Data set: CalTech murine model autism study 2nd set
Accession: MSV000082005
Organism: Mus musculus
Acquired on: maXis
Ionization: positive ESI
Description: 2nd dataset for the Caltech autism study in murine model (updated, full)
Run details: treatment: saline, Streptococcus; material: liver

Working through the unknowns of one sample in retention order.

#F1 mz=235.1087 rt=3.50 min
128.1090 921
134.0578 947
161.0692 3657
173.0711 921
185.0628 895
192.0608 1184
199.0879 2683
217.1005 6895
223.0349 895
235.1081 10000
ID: C12H15N2O3+; most likely C12H14N2O3 as [M+H]+. No structure assigned.

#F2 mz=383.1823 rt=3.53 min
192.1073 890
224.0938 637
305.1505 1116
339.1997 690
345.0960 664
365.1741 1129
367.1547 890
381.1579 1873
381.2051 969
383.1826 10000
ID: Losses from the precursor: H2O to 365.1741. No confident formula. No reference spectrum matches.

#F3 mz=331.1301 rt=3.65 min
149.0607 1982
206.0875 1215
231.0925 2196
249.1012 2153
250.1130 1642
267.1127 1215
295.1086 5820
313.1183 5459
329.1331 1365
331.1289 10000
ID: Tentative composition C17H19N2O5+.
Peak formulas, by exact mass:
331.1289 C17H19N2O5+ precursor
313.1183 C17H17N2O4+ loss of H2O
295.1086 C17H15N2O3+ loss of 2 H2O
267.1127 C16H15N2O2+ loss of CH2O2 + H2O
249.1012 C16H13N2O+ loss of CH6O4
231.0925 C16H11N2+
149.0607 C9H9O2+

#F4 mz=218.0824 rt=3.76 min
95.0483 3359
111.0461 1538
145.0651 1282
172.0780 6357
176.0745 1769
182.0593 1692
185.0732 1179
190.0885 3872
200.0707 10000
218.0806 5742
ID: C12H12NO3+; most likely C12H11NO3 as [M+H]+. No structure assigned.
Peak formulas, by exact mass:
218.0806 C12H12NO3+ precursor
200.0707 C12H10NO2+ loss of H2O
182.0593 C12H8NO+ loss of 2 H2O
145.0651 C10H9O+ loss of C2H3NO2
95.0483 C6H7O+

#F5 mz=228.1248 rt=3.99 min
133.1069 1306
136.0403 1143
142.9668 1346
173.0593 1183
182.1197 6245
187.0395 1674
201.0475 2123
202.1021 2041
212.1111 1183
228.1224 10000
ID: Tentative composition C11H18NO4+. This scan alone may not settle the call.

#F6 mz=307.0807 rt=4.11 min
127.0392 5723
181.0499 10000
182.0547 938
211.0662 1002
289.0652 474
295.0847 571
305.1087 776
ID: Tentative composition C15H15O7+.
Peak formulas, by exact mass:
181.0499 C9H9O4+
127.0392 C6H7O3+

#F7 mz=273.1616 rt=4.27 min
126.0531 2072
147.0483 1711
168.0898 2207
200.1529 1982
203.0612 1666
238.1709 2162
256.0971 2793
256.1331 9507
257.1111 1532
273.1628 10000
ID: Candidate ion formulas, none certain: C16H21N2O2+ (31% of fragment height). Top candidate: [M+H]+ of C16H20N2O2. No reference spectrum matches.

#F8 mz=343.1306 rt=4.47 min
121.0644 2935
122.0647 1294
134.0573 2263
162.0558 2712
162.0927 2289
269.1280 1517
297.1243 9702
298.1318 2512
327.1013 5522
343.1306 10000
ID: Losses from the precursor: CH2O2 to 297.1243. No confident formula. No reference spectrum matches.

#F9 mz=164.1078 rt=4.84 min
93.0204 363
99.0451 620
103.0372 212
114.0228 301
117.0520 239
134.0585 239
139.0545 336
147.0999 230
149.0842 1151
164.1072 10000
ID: Tentative composition C10H14NO+.

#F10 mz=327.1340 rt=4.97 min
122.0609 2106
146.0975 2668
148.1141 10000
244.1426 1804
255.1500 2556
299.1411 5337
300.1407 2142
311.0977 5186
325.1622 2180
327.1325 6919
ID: Losses from the precursor: CO to 299.1411. Fragments with one fitting formula: 146.0975 C10H12N+. No confident formula. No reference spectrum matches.

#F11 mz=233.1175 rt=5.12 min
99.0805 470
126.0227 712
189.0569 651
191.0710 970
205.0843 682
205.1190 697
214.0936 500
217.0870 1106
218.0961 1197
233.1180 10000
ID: Ion formula C14H17O3+; adduct and structure open.

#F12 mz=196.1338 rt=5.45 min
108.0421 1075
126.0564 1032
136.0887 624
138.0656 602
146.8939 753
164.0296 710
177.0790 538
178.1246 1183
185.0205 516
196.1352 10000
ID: Ion formula C11H18NO2+; adduct and structure open.

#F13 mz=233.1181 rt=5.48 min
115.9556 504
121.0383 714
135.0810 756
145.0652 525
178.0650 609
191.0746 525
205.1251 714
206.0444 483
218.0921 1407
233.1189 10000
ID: Tentative composition C14H17O3+.

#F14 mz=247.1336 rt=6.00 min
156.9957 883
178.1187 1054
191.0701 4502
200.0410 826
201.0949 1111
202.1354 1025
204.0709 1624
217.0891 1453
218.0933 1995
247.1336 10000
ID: Ion formula C15H19O3+; adduct and structure open.

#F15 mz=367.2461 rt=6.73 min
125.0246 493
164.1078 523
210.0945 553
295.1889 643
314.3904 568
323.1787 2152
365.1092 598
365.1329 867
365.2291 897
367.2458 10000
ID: Fragments with one fitting formula: 125.0246 C6H5O3+. No confident formula. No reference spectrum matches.

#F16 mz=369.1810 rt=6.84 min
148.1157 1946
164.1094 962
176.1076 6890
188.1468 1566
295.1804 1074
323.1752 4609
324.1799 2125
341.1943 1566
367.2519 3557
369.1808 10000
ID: C21H25N2O4+; most likely C21H24N2O4 as [M+H]+. No structure assigned.

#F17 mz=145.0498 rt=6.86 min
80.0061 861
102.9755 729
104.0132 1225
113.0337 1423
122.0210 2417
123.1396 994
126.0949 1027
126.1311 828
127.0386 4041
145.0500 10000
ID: Ion formula C6H9O4+; adduct and structure open.

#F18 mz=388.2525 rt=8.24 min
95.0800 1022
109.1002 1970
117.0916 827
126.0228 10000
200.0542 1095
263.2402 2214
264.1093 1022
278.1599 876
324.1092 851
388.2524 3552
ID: Probably FA 18:2 amide of taurine, C20H37NO4S, as [M+H]+.
Peak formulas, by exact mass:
388.2524 C20H38NO4S+ precursor
126.0228 C2H8NO3S+
117.0916 C6H13O2+
109.1002 C8H13+

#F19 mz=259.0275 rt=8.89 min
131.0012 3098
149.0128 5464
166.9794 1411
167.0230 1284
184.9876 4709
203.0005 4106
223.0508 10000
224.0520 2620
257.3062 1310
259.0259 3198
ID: Reads as metal adduct ion.

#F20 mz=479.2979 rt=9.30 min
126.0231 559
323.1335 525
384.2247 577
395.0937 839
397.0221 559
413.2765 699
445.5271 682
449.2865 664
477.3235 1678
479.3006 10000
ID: Losses from the precursor: CH2O to 449.2865. No confident formula. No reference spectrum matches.

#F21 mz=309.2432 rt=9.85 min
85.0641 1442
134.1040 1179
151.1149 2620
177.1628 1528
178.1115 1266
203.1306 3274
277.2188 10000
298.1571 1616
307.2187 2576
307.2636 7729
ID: Tentative composition C19H33O3+. Much of the strong signal is not assigned to this ion.

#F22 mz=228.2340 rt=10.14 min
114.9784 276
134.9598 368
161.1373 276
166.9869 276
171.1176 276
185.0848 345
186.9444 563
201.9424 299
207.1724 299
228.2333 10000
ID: Tentative composition C14H30NO+. This scan alone may not settle the call.

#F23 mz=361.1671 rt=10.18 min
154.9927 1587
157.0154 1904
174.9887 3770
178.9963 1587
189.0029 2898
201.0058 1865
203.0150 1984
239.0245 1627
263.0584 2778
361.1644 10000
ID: No confident formula. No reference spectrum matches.

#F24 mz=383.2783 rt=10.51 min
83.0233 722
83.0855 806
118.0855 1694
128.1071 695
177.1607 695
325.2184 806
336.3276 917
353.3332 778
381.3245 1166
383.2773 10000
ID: Fragments with one fitting formula: 118.0855 C5H12NO2+, 83.0855 C6H11+, 83.0233 C3H3N2O+. No confident formula. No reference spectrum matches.

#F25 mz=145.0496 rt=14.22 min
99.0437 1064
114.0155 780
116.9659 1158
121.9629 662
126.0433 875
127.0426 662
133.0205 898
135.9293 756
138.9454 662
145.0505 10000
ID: Tentative composition C6H9O4+.

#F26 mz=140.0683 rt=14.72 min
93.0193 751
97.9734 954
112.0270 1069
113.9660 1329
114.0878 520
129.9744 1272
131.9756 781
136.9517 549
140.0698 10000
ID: Tentative composition C5H11NNaO2+. This ion alone may not settle the call.

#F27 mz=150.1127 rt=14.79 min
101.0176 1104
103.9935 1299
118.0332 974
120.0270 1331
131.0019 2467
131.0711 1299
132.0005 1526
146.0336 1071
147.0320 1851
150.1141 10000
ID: Tentative composition C6H16NO3+.
